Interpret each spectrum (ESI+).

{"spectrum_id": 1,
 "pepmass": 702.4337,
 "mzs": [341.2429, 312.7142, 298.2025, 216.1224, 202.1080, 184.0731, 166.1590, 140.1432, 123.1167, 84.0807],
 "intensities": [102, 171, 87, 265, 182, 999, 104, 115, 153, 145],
 "label": ["", "", "", "C10H18NO4+", "C9H16NO4+", "C5H15NO4P+", "C11H20N+", "C9H18N+", "C9H15+", "C5H10N+"]}
Assignment: Best ion formula, uncertain: C36H65NO10P+. (p = 0.55) The spectrum may be mixed. Retention time: 188 s. Collision energy 30.

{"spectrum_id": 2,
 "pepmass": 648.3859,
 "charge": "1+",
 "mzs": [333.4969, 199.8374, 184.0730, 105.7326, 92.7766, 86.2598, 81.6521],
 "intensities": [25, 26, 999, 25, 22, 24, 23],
 "label": ["", "", "C5H15NO4P+", "", "", "", ""]}
Assignment: Best ion formula, uncertain: C32H59NO10P+. Class: Glycerophospholipids. This scan alone may not settle the call. (p = 0.89). Retention time: 188 s. Collision energy 30.

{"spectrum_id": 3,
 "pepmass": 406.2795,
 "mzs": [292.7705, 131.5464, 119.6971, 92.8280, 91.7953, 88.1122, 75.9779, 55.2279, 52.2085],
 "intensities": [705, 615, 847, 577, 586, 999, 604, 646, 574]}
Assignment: Best ion formula, uncertain: C20H40NO7+. This scan alone may not settle the call. Some main peaks are unassigned, so the spectrum may be mixed. The spectrum may be mixed. Retention time: 188 s. Collision energy 30.

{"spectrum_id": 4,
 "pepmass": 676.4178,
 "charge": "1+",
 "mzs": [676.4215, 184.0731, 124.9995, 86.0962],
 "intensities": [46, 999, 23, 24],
 "label": ["C34H63NO10P+ (precursor)", "C5H15NO4P+", "", ""]}
Assignment: Probably PC 26:3;O2, C34H62NO10P, as [M+H]+. (p = 0.87). Retention time: 189 s. Collision energy 30.

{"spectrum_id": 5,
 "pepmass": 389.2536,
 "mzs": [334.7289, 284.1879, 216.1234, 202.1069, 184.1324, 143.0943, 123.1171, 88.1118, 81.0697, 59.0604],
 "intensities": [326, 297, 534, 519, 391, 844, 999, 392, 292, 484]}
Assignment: Best ion formula, uncertain: C20H37O7+. Another ion of the same compound would help confirm this. Some main peaks are unassigned, so the spectrum may be mixed. The spectrum may be mixed. Retention time: 189 s. Collision energy 30.

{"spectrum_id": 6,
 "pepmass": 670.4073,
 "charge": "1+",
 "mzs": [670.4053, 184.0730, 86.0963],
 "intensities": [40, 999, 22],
 "label": ["C35H61NO9P+ (precursor)", "C5H15NO4P+", ""]}
Assignment: Best ion formula, uncertain: C35H61NO9P+. (p = 0.59). Retention time: 189 s. Collision energy 30.

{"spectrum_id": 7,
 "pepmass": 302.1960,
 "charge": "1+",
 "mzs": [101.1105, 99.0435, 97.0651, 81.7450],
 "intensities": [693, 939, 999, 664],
 "label": ["", "C5H7O2+", "C6H9O+", ""]}
Assignment: Composition C15H28NO5+; not identified further. (p = 0.96). Retention time: 189 s. Collision energy 30.

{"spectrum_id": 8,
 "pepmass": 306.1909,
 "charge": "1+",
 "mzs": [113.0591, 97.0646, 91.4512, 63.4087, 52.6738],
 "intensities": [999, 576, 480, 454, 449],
 "label": ["C6H9O2+", "C6H9O+", "", "", ""]}
Assignment: Composition C14H28NO6+; not identified further. This scan alone may not settle the call. (p = 0.92). Retention time: 189 s. Collision energy 30.

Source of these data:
Species: Caenorhabditis elegans
MS platform: Thermo Orbitrap ID-X Tribrid
Genotype: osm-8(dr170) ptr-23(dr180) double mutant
Medium: NGM plates with OP50, 51 mM NaCl
Time: day 1 adult
Method: positive mode lipidomics, C18
Material: whole worms (day 1 adults)
Sample: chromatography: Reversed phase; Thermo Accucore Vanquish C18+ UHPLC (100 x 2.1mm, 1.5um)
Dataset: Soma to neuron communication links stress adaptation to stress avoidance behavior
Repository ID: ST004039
